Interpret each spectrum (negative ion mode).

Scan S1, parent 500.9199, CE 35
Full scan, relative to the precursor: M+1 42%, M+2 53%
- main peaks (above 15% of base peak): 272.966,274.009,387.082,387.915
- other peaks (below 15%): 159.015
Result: Likely inorganic or metal-containing ion. A better scan would help confirm this. (p = 0.78). RT 600 s.

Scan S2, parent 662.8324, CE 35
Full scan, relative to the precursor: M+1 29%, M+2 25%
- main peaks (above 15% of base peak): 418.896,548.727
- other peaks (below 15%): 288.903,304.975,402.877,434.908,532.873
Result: Likely inorganic or metal-containing ion. (p = 0.65). RT 601 s.

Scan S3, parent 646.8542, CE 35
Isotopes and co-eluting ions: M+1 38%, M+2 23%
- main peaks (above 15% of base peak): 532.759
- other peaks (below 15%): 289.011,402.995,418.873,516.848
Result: Likely inorganic or metal-containing ion. (p = 0.80). RT 601 s.

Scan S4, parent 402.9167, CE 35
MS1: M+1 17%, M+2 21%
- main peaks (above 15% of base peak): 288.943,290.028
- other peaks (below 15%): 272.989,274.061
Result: Likely inorganic or metal-containing ion. A better scan would help confirm this. (p = 0.78). RT 602 s.

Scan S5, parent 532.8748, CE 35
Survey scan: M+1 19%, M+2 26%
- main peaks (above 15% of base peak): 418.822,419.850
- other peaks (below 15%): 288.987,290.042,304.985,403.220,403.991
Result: Likely inorganic or metal-containing ion. (p = 0.65). RT 602 s.

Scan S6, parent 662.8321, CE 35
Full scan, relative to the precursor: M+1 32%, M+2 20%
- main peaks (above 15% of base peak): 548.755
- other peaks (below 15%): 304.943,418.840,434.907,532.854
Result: Likely inorganic or metal-containing ion. (p = 0.65). RT 603 s.

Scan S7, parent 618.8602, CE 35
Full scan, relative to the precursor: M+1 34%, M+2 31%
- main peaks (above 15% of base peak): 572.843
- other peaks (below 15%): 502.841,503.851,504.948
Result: Likely inorganic or metal-containing ion. (p = 0.65). RT 603 s.

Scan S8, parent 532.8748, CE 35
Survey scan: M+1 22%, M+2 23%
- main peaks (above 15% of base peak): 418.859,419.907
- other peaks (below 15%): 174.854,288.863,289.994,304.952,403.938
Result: Likely inorganic or metal-containing ion. (p = 0.65). RT 605 s.

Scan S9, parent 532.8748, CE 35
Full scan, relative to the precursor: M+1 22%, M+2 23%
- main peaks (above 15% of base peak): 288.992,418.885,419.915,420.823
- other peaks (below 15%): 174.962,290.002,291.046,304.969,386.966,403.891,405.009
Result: Likely inorganic or metal-containing ion. (p = 0.65). RT 605 s.

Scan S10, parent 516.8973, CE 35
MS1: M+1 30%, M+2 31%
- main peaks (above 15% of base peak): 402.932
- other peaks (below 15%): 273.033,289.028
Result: Likely inorganic or metal-containing ion. A better scan would help confirm this. (p = 0.78). RT 607 s.

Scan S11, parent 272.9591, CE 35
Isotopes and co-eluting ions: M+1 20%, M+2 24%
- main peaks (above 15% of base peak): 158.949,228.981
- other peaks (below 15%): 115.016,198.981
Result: Likely inorganic or metal-containing ion. (p = 0.65). RT 608 s.

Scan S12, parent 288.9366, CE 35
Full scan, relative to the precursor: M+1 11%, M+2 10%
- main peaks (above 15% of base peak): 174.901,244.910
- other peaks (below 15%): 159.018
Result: Likely inorganic or metal-containing ion. (p = 0.65). RT 608 s.

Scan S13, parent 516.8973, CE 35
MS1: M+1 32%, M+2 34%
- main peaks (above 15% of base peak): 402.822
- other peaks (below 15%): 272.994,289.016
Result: Likely inorganic or metal-containing ion. A better scan would help confirm this. (p = 0.78). RT 609 s.

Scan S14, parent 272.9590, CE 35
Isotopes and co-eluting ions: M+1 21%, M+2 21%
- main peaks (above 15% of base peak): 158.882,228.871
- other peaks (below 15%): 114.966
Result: Likely inorganic or metal-containing ion. (p = 0.65). RT 610 s.

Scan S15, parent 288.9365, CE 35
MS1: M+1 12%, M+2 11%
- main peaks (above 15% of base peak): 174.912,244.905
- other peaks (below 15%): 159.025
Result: Likely inorganic or metal-containing ion. (p = 0.65). RT 610 s.

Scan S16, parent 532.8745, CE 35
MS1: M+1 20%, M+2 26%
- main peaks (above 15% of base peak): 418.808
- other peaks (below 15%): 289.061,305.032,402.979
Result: Likely inorganic or metal-containing ion. (p = 0.65). RT 611 s.

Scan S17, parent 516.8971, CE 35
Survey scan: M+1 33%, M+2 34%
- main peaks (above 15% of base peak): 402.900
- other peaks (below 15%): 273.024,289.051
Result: Likely inorganic or metal-containing ion. A better scan would help confirm this. (p = 0.78). RT 611 s.

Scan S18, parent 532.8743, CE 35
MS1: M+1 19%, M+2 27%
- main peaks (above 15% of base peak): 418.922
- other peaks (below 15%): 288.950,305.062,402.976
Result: Likely inorganic or metal-containing ion. (p = 0.65). RT 612 s.

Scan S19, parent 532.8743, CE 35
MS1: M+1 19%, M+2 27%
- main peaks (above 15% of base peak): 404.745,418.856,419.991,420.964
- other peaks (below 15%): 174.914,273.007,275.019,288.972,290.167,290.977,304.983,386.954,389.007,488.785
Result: Likely inorganic or metal-containing ion. (p = 0.65). RT 613 s.

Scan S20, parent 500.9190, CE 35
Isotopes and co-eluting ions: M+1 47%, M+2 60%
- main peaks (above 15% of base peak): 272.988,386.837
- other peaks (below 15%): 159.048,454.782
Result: Likely inorganic or metal-containing ion. A better scan would help confirm this. (p = 0.78). RT 614 s.

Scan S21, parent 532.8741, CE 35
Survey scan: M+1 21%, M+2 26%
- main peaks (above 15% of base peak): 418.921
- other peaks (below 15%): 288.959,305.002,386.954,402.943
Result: Likely inorganic or metal-containing ion. (p = 0.65). RT 615 s.

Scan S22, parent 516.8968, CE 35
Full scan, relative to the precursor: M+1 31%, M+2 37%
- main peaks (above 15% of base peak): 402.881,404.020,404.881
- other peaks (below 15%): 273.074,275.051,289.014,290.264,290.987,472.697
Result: Likely inorganic or metal-containing ion. A better scan would help confirm this. (p = 0.78). RT 615 s.

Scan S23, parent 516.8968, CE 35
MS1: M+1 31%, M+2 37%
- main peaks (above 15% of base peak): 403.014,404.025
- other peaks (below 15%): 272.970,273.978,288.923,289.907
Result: Likely inorganic or metal-containing ion. A better scan would help confirm this. (p = 0.78). RT 616 s.

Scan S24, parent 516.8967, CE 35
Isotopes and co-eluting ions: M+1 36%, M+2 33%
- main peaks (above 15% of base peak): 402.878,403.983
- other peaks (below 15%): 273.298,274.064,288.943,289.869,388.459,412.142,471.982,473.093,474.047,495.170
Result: Likely inorganic or metal-containing ion. A better scan would help confirm this. (p = 0.78). RT 619 s.

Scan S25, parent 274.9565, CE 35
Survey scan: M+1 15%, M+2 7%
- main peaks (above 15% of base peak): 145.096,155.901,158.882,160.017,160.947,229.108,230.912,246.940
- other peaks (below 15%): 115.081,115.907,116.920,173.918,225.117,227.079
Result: Likely inorganic or metal-containing ion. A better scan would help confirm this. (p = 0.78). RT 622 s.

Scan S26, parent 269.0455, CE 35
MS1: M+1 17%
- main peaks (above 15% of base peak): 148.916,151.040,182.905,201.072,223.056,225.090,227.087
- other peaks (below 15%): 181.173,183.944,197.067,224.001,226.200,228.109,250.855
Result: Tentative composition C15H9O5-. A better scan would help confirm this. Some main peaks are unassigned, so the spectrum may be mixed. RT 625 s.

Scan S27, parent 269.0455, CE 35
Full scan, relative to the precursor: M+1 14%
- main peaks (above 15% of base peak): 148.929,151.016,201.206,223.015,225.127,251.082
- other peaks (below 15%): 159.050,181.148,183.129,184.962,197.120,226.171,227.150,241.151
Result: Tentative composition C15H9O5-. Some main peaks are unassigned, so the spectrum may be mixed. RT 629 s.

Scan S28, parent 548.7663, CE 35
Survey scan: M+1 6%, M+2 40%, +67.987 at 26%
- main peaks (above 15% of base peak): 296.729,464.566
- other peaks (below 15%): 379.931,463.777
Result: Likely inorganic or metal-containing ion. (p = 0.65). RT 638 s.

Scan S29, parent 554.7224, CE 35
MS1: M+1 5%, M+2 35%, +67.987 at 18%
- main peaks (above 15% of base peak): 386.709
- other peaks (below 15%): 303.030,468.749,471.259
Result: Likely inorganic or metal-containing ion. (p = 0.65). RT 657 s.

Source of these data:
Listed for the study as a whole: Petroselinum crispum, blank sample
MS platform: LTQ-FT (Thermo Fisher Scientific)
This injection: organism: Petroselinum crispum; treatment: greenhouse grown; tissue: shoot
Study: LC-MS analysis of parsley
